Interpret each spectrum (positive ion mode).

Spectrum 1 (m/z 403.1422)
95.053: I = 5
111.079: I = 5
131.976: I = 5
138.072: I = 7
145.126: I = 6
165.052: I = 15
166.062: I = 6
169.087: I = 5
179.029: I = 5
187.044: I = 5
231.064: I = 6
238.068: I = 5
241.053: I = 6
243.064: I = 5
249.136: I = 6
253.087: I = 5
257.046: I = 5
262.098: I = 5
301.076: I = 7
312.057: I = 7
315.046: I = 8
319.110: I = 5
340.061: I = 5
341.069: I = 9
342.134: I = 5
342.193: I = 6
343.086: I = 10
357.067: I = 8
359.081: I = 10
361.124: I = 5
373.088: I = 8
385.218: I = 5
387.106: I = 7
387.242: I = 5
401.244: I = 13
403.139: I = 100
Ion formula probably C21H23O8+. This scan alone may not settle the call. It comes off at 258 s.

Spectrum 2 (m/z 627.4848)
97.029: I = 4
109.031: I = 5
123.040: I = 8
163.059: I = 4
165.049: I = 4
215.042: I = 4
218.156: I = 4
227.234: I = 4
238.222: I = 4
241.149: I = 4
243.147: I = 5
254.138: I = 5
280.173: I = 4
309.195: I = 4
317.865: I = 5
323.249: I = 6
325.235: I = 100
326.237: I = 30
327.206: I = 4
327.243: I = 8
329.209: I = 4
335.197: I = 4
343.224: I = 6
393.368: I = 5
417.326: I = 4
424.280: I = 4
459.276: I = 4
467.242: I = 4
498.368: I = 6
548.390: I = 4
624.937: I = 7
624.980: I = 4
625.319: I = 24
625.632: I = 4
Ion formula probably C34H68NaO8+. This scan alone may not settle the call. Confidence 0.71. It comes off at 391 s.
Fragment ions: 97.029: C5H5O2+ | 123.040: C5H8NaO2+ | 163.059: C6H11O5+ | 227.234: C15H31O+

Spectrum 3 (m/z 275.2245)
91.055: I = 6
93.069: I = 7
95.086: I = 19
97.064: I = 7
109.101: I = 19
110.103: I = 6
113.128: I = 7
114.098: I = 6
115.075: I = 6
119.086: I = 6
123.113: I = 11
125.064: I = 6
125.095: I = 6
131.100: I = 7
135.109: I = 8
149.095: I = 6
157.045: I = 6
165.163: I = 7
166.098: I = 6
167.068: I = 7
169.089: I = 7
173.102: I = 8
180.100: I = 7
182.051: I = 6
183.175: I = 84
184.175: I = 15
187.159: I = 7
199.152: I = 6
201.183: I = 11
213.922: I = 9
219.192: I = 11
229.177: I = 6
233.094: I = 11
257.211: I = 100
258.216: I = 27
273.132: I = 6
Tentatively the lipid MG 12:0 (C15H30O4, [M+H]+). Confidence 0.58. It comes off at 346 s.
Fragment ions: 91.055: C7H7+ (loss of C8H24O4) | 93.069: C7H9+ (loss of C8H22O4) | 95.086: C7H11+ (loss of C8H20O4) | 97.064: C6H9O+ (loss of C9H22O3) | 109.101: C8H13+ (loss of C7H18O4) | 115.075: C6H11O2+ (loss of C9H20O2) | 119.086: C9H11+ (loss of C6H20O4) | 125.095: C8H13O+ (loss of C7H18O3) | 149.095: C10H13O+ (loss of C5H18O3) | 165.163: C12H21+ (loss of C3H10O4) | 183.175: C12H23O+ (loss of C3H8O3) | 201.183: C12H25O2+ (loss of C3H6O2) | 219.192: C12H27O3+ (loss of C3H4O) | 229.177: C13H25O3+ (loss of C2H6O) | 257.211: C15H29O3+ (loss of H2O)

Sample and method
Organism: Homo sapiens
MS platform: maXis
Material: skin swab
Dataset: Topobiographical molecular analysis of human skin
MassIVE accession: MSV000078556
